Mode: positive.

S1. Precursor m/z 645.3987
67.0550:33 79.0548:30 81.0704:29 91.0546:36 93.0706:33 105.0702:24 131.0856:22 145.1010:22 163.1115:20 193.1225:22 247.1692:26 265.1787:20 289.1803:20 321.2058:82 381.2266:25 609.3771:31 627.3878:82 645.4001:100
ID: Ion formula probably C37H57O9+. Estimated probability 0.70. Retention time: 9.5 min.
Peak assignments: 67.0550 C5H7+ | 79.0548 C6H7+ | 81.0704 C6H9+ | 91.0546 C7H7+ | 93.0706 C7H9+ | 105.0702 C8H9+ | 131.0856 C10H11+ | 145.1010 C11H13+ | 163.1115 C11H15O+ | 193.1225 C12H17O2+ | 247.1692 C16H23O2+ | 289.1803 C18H25O3+ | 321.2058 C19H29O4+ | 381.2266 C21H33O6+ | 645.4001 C37H57O9+ (precursor)

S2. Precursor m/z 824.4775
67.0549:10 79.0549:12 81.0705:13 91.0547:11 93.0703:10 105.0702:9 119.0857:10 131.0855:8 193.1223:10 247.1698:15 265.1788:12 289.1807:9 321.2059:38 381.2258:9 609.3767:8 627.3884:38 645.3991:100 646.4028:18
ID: Ion formula probably C43H70NO14+. Estimated probability 0.70. Retention time: 9.5 min.
Peak assignments: 67.0549 C5H7+ | 79.0549 C6H7+ | 81.0705 C6H9+ | 91.0547 C7H7+ | 93.0703 C7H9+ | 105.0702 C8H9+ | 119.0857 C9H11+ | 131.0855 C10H11+ | 193.1223 C12H17O2+ | 247.1698 C16H23O2+ | 289.1807 C18H25O3+ | 321.2059 C19H29O4+ | 627.3884 C37H55O8+ | 645.3991 C37H57O9+

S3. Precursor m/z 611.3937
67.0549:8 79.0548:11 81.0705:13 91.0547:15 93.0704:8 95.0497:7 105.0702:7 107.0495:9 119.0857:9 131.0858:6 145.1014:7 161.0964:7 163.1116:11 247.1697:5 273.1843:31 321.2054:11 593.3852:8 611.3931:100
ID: Ion formula probably C37H55O7+. Estimated probability 0.54. Retention time: 9.6 min.
Peak assignments: 67.0549 C5H7+ | 79.0548 C6H7+ | 81.0705 C6H9+ | 91.0547 C7H7+ | 93.0704 C7H9+ | 95.0497 C6H7O+ | 105.0702 C8H9+ | 107.0495 C7H7O+ | 119.0857 C9H11+ | 131.0858 C10H11+ | 145.1014 C11H13+ | 161.0964 C11H13O+ | 163.1116 C11H15O+ | 247.1697 C16H23O2+ | 593.3852 C37H53O6+ (loss of H2O) | 611.3931 C37H55O7+ (precursor)

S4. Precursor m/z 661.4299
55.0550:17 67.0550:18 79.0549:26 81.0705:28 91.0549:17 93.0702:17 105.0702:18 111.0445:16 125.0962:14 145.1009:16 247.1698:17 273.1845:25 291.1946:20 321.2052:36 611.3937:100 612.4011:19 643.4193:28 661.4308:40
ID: Ion formula probably C38H61O9+. Estimated probability 0.70. Retention time: 9.6 min.
Peak assignments: 55.0550 C4H7+ | 67.0550 C5H7+ | 79.0549 C6H7+ | 81.0705 C6H9+ | 91.0549 C7H7+ | 93.0702 C7H9+ | 105.0702 C8H9+ | 111.0445 C6H7O2+ | 125.0962 C8H13O+ | 145.1009 C11H13+ | 247.1698 C16H23O2+ | 273.1845 C18H25O2+ | 611.3937 C37H55O7+ (loss of CH6O2) | 612.4011 C37H56O7+• | 643.4193 C38H59O8+ (loss of H2O) | 661.4308 C38H61O9+ (precursor)

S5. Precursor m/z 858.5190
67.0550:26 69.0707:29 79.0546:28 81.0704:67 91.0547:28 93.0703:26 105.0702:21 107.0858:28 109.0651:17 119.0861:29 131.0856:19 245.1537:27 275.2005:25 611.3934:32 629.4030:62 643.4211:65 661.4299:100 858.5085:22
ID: Ion formula probably C44H76NO15+. Another ion of the same compound would help confirm this. Estimated probability 0.66. Retention time: 9.7 min.
Peak assignments: 67.0550 C5H7+ | 69.0707 C5H9+ | 79.0546 C6H7+ | 81.0704 C6H9+ | 91.0547 C7H7+ | 93.0703 C7H9+ | 105.0702 C8H9+ | 107.0858 C8H11+ | 109.0651 C7H9O+ | 119.0861 C9H11+ | 131.0856 C10H11+ | 245.1537 C16H21O2+ | 275.2005 C18H27O2+ | 661.4299 C38H61O9+

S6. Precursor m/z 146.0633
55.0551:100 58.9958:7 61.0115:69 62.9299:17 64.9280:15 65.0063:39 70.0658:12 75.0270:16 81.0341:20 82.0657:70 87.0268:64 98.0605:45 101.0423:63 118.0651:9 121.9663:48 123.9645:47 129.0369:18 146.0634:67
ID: [M+H]+ of C6H11NOS; best candidate, uncertain: 5-methylsulfinylpentyl nitrile, C[S+]([O-])CCCCC#N. Estimated probability 0.54. Retention time: 9.8 min.
Candidates for C6H11NOS [M+H]+, with the chance of each: 5-methylsulfinylpentyl nitrile, C[S+]([O-])CCCCC#N: 54% | not listed: 46%
Peak assignments: 55.0551 C4H7+ (loss of C2H5NOS) | 58.9958 C2H3S+ (loss of C4H9NO) | 61.0115 C2H5S+ (loss of C4H7NO) | 65.0063 CH5OS+ (loss of C5H7N) | 70.0658 C4H8N+ (loss of C2H4OS) | 75.0270 C3H7S+ (loss of C3H5NO) | 81.0341 C5H5O+ (loss of CH7NS) | 82.0657 C5H8N+ (loss of CH4OS) | 87.0268 C4H7S+ (loss of C2H5NO) | 98.0605 C5H8NO+ (loss of CH4S) | 101.0423 C5H9S+ (loss of CH3NO) | 129.0369 C6H9OS+ (loss of NH3) | 146.0634 C6H12NOS+ (precursor)

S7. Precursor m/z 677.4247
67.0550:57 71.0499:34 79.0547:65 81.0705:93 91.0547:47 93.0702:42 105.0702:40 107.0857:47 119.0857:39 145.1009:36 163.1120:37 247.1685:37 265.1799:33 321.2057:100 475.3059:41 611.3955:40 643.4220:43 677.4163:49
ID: Ion formula probably C38H61O10+. Estimated probability 0.84. Retention time: 9.9 min.
Peak assignments: 67.0550 C5H7+ | 71.0499 C4H7O+ | 79.0547 C6H7+ | 81.0705 C6H9+ | 91.0547 C7H7+ | 93.0702 C7H9+ | 105.0702 C8H9+ | 107.0857 C8H11+ | 119.0857 C9H11+ | 145.1009 C11H13+ | 163.1120 C11H15O+ | 265.1799 C16H25O3+ | 321.2057 C19H29O4+ | 475.3059 C28H43O6+ | 611.3955 C37H55O7+ (loss of CH6O3)

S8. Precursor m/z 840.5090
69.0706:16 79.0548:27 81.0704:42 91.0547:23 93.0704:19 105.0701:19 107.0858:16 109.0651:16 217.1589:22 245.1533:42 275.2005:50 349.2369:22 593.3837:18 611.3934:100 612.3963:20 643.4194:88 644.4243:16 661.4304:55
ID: C44H74NO14+; most likely C44H70O14 as [M+NH4]+. No structure assigned. Estimated probability 0.81. Retention time: 9.9 min.
Peak assignments: 69.0706 C5H9+ | 79.0548 C6H7+ | 81.0704 C6H9+ | 91.0547 C7H7+ | 93.0704 C7H9+ | 105.0701 C8H9+ | 107.0858 C8H11+ | 109.0651 C7H9O+ | 217.1589 C15H21O+ | 245.1533 C16H21O2+ | 275.2005 C18H27O2+ | 349.2369 C21H33O4+ | 643.4194 C38H59O8+ | 661.4304 C38H61O9+

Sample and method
Run type: pooled QC
Project: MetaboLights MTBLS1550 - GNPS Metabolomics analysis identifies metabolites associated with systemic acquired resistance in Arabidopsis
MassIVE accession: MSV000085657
